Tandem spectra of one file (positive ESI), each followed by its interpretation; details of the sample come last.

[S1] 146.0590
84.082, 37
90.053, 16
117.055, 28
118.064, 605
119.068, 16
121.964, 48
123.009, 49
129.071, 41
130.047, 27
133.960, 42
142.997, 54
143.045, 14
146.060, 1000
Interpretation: Tentative composition C9H8NO+. This scan alone may not settle the call. Estimated probability 0.58. Eluted at 104 s.
Peak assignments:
118.064 C8H8N+ loss of CO
146.060 C9H8NO+ precursor

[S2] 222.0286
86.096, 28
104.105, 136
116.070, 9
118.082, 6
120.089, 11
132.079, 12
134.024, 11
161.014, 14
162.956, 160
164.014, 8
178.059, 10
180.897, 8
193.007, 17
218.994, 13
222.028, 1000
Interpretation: Tentative composition C5H14KNO4P+. Another ion of the same compound would help confirm this. Estimated probability 0.80. Eluted at 17 s.
Peak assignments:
86.096 C5H12N+
162.956 C2H5KO4P+ loss of C3H9N
222.028 C5H14KNO4P+ precursor

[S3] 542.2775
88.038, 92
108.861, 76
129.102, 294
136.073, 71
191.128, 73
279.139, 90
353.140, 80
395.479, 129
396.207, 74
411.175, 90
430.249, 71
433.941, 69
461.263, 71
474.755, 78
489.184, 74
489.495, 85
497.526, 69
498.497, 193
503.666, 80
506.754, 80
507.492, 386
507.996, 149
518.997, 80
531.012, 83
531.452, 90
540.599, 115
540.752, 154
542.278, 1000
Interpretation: Small ions: 129.102 C6H13N2O+, 88.038 C3H6NO2+. Formula: undetermined. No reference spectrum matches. Eluted at 109 s.

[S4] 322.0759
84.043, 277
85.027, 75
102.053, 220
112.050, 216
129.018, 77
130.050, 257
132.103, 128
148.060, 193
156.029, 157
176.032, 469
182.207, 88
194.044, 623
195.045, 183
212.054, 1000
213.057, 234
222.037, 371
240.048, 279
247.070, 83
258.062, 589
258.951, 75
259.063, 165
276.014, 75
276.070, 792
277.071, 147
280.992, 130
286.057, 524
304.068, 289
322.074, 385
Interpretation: Likely formula C11H15NO10 ([M+H]+, ion C11H16NO10+). Likely class: Carboxylic acids and derivatives. This scan alone may not settle the call. Estimated probability 0.92. Eluted at 24 s.
Candidates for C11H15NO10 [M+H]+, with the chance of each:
O=C(O)CCC(NC(=O)CC(O)(CC(=O)O)C(=O)O)C(=O)O, p=0.17
O=C(O)CCC(NC(=O)C(O)(CC(=O)O)CC(=O)O)C(=O)O, p=0.06
none of these, p=0.77
Peak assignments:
84.043 C4H6NO+
85.027 C4H5O2+
129.018 C5H5O4+
130.050 C5H8NO3+
148.060 C5H10NO4+
194.044 C9H8NO4+
212.054 C9H10NO5+
240.048 C10H10NO6+ loss of CH6O4
276.070 C10H14NO8+ loss of CH2O2
322.074 C11H16NO10+ precursor

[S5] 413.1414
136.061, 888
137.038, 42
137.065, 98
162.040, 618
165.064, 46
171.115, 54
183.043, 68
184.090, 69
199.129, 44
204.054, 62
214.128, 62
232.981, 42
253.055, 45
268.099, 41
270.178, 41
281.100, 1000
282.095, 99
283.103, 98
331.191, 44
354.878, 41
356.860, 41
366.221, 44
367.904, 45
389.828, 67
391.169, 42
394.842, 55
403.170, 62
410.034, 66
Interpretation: Likely N6-Threonylcarbamoyladenosine, CC(O)C(NC(=O)Nc1ncnc2c1ncn2C1OC(CO)C(O)C1O)C(=O)O or a close isomer (C15H20N6O8, [M+H]+). Likely class: Purine nucleosides. Estimated probability 0.87. Eluted at 109 s.
Candidates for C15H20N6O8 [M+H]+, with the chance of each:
N6-Threonylcarbamoyladenosine, CC(O)C(NC(=O)Nc1ncnc2c1ncn2C1OC(CO)C(O)C1O)C(=O)O, p=0.35
none of these, p=0.65
Peak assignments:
162.040 C6H4N5O+
165.064 C8H9N2O2+
199.129 C7H15N6O+
214.128 C8H16N5O2+
253.055 C9H9N4O5+

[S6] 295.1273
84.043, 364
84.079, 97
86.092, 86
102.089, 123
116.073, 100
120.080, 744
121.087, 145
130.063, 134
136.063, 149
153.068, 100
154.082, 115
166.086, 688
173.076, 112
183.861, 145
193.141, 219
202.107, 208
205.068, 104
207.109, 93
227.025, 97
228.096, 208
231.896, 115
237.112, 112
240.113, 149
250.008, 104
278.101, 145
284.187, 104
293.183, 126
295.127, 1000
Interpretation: [M+H]+ of C14H18N2O5; best candidate, uncertain: Glutamylphenylalanine, NC(CCC(=O)NC(Cc1ccccc1)C(=O)O)C(=O)O. Eluted at 111 s.

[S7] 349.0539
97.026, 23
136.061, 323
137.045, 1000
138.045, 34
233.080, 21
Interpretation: [M+H]+ of C10H13N4O8P; best candidate, uncertain: Inosine-5'-monophosphate, O=c1nc[nH]c2c1ncn2C1OC(COP(=O)(O)O)C(O)C1O. Likely class: Purine nucleotides. Estimated probability 0.67. Eluted at 31 s.
Candidates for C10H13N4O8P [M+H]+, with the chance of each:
Inosine-5'-monophosphate, O=c1nc[nH]c2c1ncn2C1OC(COP(=O)(O)O)C(O)C1O, p=0.67
none of these, p=0.33
Peak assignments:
136.061 C4H10NO4+
137.045 C5H5N4O+

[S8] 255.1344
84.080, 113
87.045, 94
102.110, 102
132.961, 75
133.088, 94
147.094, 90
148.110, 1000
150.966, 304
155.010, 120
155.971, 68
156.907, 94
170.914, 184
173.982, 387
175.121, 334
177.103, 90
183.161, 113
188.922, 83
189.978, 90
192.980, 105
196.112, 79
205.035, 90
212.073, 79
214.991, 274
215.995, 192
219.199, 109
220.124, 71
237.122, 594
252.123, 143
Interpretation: Tentative composition C12H19N2O4+. Eluted at 103 s.

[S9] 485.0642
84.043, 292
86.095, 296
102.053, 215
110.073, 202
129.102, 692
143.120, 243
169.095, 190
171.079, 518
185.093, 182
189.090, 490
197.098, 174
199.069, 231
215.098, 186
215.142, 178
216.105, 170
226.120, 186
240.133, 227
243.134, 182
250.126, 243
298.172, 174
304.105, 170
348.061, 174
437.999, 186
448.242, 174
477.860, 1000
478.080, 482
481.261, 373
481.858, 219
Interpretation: Small ions: 129.102 C6H13N2O+, 84.043 C4H6NO+. Commonly read as 84.043 (glutamate or glutamine fragment), though other structures fit. Formula: undetermined. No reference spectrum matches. Eluted at 110 s.

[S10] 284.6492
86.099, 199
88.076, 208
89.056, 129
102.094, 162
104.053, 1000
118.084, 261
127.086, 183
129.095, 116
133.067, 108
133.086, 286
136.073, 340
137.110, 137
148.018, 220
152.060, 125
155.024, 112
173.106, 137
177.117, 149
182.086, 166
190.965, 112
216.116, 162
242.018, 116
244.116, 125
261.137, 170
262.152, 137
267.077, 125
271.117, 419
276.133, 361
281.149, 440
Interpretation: Formula: undetermined. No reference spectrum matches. Eluted at 110 s.

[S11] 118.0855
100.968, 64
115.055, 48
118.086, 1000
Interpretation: Tentative composition C5H12NO2+. May be an in-source fragment. Eluted at 23 s.

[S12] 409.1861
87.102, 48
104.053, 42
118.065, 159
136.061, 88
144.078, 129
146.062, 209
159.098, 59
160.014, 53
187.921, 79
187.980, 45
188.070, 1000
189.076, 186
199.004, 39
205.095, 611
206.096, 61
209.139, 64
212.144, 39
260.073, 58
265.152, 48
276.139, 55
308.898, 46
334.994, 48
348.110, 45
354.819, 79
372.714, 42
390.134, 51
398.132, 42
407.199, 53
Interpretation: Likely Tryptophan, NC(Cc1c[nH]c2ccccc12)C(=O)O (C11H12N2O2, [2M+H]+). Likely class: Indoles and derivatives. Another ion of the same compound would help confirm this. Estimated probability 0.76. Eluted at 105 s.
Peak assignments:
118.065 C8H8N+
136.061 C4H10NO4+
188.070 C11H10NO2+
209.139 C10H17N4O+

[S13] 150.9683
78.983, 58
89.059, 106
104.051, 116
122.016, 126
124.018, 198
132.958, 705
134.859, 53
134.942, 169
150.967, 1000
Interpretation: Losses from the precursor: H2O to 132.958. Formula: undetermined. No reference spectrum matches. Eluted at 85 s.

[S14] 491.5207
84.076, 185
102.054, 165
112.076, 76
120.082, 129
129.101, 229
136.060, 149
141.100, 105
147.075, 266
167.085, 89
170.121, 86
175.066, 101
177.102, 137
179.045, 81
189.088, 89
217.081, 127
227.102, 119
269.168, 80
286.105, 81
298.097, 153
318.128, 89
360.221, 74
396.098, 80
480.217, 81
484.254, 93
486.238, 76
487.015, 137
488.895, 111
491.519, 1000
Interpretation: Small ions: 147.075 C5H11N2O3+, 102.054 C4H8NO2+. Formula: undetermined. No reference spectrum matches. Eluted at 107 s.

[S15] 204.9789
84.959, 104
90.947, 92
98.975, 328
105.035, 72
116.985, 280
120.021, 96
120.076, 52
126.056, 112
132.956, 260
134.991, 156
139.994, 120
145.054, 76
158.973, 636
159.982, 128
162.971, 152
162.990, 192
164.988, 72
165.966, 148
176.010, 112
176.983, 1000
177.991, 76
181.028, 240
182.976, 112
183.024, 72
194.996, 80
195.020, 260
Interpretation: Losses from the precursor: CO to 176.983, CH2O2 to 158.973. Formula: undetermined. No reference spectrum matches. Eluted at 87 s.

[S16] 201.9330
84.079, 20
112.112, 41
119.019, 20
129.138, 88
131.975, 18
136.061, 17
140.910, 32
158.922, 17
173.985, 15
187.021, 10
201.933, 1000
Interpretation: Formula: undetermined. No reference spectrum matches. Eluted at 16 s.

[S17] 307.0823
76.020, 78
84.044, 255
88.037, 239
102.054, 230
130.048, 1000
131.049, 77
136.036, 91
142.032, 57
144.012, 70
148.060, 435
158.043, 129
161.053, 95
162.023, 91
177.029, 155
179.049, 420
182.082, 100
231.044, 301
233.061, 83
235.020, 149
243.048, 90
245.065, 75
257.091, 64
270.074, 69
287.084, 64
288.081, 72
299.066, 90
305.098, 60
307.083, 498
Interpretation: Small ions: 102.054 C4H8NO2+, 84.044 C4H6NO+. Commonly read as 84.044 (glutamate or glutamine fragment), though other structures fit. Formula: undetermined. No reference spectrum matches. Eluted at 33 s.

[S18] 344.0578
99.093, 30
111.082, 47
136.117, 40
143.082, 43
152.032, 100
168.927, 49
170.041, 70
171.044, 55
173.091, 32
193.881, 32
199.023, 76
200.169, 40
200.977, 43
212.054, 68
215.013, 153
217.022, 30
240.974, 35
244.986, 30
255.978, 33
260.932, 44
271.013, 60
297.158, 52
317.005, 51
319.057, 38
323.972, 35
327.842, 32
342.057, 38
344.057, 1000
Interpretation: Tentative composition C11H15NNaO10+. This scan alone may not settle the call. Eluted at 35 s.

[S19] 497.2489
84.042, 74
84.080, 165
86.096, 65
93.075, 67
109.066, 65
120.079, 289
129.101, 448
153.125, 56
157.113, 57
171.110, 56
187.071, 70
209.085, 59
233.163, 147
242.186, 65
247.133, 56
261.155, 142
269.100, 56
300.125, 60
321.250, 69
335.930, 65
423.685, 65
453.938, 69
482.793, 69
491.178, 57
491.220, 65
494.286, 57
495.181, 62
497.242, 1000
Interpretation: Small ions: 86.096 C5H12N+, 84.080 C5H10N+. Commonly read as 84.080 (lysine or pipecolate immonium), though other structures fit. Formula: undetermined. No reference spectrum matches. Eluted at 120 s.

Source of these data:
Species: Mus musculus
MS platform: Bruker impact HD (Q-TOF)
Study design: Maternal and fetal metabolites of pregnant mice at embryonic day 16.5 were profiled by LC-MS.
Time: embryonic day 16.5
Dataset: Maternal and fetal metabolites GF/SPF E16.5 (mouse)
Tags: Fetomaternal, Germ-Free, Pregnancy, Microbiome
